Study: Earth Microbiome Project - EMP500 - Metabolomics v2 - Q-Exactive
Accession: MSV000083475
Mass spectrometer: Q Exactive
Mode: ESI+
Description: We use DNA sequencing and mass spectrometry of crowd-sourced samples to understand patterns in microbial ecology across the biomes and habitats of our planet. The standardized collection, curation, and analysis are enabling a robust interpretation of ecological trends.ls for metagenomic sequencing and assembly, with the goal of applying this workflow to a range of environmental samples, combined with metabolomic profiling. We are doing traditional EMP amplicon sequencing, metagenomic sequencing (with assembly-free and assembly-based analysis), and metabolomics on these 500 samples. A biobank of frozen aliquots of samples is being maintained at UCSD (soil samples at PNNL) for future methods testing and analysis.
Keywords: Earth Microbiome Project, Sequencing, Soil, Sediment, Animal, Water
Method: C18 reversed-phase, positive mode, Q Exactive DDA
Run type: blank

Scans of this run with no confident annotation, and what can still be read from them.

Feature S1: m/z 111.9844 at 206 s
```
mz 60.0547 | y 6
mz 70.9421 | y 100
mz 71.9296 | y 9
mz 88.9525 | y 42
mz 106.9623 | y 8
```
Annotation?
Reads as inorganic or metal-containing ion. Estimated probability 0.80.

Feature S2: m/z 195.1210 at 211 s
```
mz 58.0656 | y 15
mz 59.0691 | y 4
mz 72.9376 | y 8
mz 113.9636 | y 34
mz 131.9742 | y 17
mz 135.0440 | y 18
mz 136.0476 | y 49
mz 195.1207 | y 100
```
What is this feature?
Neutral losses: C3H9N to 136.0476. No formula scored well. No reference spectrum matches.

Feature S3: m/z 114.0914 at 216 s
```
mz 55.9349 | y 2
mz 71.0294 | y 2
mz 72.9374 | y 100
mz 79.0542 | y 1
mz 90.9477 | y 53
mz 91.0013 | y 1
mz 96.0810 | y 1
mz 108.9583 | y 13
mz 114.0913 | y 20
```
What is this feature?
Best ion formula, uncertain: C6H12NO+. Some main peaks are unassigned, so the spectrum may be mixed.
